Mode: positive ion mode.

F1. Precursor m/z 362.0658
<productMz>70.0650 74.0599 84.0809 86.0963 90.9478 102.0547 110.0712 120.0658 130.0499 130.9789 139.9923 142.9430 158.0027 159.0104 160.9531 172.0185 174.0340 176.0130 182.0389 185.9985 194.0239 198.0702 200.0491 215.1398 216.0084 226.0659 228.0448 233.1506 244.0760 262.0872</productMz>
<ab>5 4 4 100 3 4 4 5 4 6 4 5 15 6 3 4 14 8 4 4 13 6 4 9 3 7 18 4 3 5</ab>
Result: Reads as iron adduct ion (FeC13H22O8+). A better scan would help confirm this. Retention 2.9 min.

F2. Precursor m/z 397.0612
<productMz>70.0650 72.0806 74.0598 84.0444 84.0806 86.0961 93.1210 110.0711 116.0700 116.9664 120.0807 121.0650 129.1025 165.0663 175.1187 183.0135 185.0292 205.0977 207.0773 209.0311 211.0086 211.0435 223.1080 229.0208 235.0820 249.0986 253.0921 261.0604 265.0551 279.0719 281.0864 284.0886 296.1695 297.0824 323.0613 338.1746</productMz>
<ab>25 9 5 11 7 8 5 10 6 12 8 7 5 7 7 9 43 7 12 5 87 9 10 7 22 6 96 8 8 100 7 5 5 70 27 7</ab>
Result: Precursor loses C2H2O3 to 323.0613. Low-mass fragments fit 121.0650 C8H9O+, 120.0807 C8H10N+, 110.0711 C5H8N3+, 86.0961 C5H12N+, 84.0806 C5H10N+, 84.0444 C4H6NO+, 72.0806 C4H10N+, 70.0650 C4H8N+. Often a marker: 70.0650 (proline immonium); isomers are possible. Retention 2.9 min.

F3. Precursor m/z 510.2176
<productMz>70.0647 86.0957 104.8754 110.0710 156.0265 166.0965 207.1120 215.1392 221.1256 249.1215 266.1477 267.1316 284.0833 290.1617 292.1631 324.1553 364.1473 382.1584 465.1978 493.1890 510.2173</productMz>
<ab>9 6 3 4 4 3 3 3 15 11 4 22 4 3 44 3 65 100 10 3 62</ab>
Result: Fragment formulas: 382.1584 C15H25N3NaO7+, 292.1631 C13H23N3NaO3+, 267.1316 C11H20N2NaO4+, 221.1256 C10H18N2NaO2+. Best ion formula, uncertain: C20H33N5NaO9+. Retention 2.9 min.

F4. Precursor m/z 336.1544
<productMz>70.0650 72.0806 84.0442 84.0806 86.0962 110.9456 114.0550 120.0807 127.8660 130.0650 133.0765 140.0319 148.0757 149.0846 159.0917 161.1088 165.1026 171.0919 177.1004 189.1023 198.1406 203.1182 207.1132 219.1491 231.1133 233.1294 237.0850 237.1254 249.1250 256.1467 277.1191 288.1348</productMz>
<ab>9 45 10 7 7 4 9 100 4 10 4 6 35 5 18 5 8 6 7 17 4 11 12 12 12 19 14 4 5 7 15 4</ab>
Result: C14H23N3NaO5+; most likely C14H23N3O5 as [M+Na]+. No structure assigned. A better scan would help confirm this. Retention 2.9 min.

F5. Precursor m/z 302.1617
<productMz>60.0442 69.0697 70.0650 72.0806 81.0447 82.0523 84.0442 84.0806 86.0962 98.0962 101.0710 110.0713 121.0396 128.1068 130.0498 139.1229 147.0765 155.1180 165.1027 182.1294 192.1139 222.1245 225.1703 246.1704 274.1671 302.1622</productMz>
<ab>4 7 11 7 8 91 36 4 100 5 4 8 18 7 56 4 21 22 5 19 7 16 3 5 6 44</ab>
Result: Low-mass fragments fit 155.1180 C8H15N2O+, 130.0498 C5H8NO3+, 110.0713 C5H8N3+, 86.0962 C5H12N+, 84.0442 C4H6NO+, 81.0447 C4H5N2+, 70.0650 C4H8N+, 69.0697 C5H9+. Often a marker: 86.0962 (leucine or isoleucine immonium), 84.0442 (glutamate or glutamine fragment); isomers are possible. Retention 2.9 min.

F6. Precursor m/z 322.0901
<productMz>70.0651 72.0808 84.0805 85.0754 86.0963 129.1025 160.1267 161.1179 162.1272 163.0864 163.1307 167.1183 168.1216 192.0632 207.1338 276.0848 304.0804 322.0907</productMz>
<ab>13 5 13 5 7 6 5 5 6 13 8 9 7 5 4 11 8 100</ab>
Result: Precursor loses CH2O2 to 276.0848. The ion is C13H17NNaO7+. This ion alone may not settle the call. Retention 2.8 min.

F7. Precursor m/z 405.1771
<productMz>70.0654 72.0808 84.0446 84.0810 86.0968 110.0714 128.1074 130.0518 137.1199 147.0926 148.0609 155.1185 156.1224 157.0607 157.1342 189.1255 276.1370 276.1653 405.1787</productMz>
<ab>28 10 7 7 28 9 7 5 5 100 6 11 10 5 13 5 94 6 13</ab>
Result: Best ion formula, uncertain: C19H25N4O6+. This ion alone may not settle the call. Retention 2.9 min.

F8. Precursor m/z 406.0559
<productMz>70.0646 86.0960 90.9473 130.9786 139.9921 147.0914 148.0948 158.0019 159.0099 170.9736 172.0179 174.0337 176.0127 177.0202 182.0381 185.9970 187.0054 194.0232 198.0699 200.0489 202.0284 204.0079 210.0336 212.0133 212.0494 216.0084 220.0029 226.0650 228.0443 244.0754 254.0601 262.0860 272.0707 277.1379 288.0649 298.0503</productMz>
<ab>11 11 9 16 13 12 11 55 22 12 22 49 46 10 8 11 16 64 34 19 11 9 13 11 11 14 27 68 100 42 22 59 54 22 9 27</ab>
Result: Low-mass fragments fit 147.0914 C9H11N2+, 86.0960 C5H12N+, 70.0646 C4H8N+. Tentative formulas, best first: C13H16N3O10S+ (score 0.36, explains 92%). Retention 2.9 min.

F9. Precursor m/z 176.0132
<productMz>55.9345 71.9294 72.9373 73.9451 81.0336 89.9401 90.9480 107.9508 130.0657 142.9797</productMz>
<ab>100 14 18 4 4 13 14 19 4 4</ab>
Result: Reads as inorganic or metal-containing ion. Retention 2.9 min.

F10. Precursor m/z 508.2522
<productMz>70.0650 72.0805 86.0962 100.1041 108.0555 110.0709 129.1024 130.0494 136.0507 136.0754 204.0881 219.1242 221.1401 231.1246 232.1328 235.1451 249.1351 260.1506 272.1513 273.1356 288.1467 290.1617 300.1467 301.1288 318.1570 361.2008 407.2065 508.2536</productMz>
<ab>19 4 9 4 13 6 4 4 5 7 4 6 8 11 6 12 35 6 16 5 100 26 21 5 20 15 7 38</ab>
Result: Low-mass fragments fit 136.0754 C8H10NO+, 110.0709 C5H8N3+, 108.0555 C5H6N3+, 86.0962 C5H12N+, 70.0650 C4H8N+. Often a marker: 70.0650 (proline immonium); isomers are possible. Retention 2.9 min.

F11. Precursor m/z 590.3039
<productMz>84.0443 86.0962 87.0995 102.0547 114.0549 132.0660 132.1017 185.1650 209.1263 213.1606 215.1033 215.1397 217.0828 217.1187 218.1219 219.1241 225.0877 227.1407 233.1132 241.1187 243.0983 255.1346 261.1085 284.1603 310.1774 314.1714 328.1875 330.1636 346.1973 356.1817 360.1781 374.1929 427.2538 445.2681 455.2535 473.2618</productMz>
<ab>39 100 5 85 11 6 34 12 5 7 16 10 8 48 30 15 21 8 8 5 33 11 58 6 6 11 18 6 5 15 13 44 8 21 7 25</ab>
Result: Low-mass fragments fit 132.1017 C6H14NO2+, 132.0660 C5H10NO3+, 114.0549 C5H8NO2+, 102.0547 C4H8NO2+, 86.0962 C5H12N+, 84.0443 C4H6NO+. Often a marker: 86.0962 (leucine or isoleucine immonium), 84.0443 (glutamate or glutamine fragment); isomers are possible. Retention 3.0 min.

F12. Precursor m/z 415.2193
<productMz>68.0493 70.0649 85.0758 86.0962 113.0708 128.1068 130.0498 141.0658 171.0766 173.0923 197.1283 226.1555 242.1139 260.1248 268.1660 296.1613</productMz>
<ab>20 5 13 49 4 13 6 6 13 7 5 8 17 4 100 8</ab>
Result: Main product ions: 268.1660 C13H22N3O3+, 86.0962 C5H12N+. C18H31N4O7+; most likely C18H30N4O7 as [M+H]+. No structure assigned. Retention 3.0 min.

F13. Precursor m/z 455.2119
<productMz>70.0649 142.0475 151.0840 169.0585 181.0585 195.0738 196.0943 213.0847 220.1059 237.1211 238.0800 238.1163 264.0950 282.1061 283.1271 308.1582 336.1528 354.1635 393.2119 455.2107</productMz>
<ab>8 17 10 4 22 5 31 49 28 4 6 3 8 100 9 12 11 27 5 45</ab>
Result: Low-mass fragments fit 70.0649 C4H8N+. Tentative formulas, best first: C18H32N4NaO8+ (score 0.11, explains 100%). Retention 3.0 min.

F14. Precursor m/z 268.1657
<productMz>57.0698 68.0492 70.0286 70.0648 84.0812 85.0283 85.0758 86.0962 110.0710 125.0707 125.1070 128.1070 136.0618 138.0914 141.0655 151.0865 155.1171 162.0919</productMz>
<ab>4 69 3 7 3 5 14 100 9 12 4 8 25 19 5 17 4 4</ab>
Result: Main product ions: 151.0865 C8H11N2O+, 138.0914 C8H12NO+, 125.0707 C6H9N2O+, 86.0962 C5H12N+, 85.0758 C4H9N2+, 68.0492 C4H6N+. Best ion formula, uncertain: C13H22N3O3+. Retention 2.8 min.

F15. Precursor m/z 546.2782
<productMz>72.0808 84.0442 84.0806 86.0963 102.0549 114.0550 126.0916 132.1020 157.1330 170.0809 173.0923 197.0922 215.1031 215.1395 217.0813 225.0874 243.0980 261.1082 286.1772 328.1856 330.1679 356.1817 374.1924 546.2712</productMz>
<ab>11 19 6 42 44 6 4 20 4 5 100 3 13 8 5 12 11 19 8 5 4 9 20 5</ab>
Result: Fragments: 173.0923 C7H13N2O3+, 102.0549 C4H8NO2+. Best ion formula, uncertain: C23H40N5O10+. Retention 2.9 min.

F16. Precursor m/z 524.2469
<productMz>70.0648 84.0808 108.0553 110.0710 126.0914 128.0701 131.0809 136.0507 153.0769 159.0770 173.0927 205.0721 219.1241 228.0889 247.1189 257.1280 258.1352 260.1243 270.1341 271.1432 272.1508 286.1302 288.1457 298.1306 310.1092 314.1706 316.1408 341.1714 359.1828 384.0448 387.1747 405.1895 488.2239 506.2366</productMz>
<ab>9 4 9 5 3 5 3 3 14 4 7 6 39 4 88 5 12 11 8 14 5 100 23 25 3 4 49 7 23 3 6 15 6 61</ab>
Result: Precursor loses H2O to 506.2366. Low-mass fragments fit 153.0769 C6H9N4O+, 108.0553 C5H6N3+, 70.0648 C4H8N+. Retention 2.8 min.

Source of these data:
Organism: Amycolatopsis japonicum
Mass spectrometer: Orbitrap ID-X
Preparation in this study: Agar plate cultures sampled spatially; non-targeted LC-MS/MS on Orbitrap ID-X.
Sample: setting: agar plate
Title: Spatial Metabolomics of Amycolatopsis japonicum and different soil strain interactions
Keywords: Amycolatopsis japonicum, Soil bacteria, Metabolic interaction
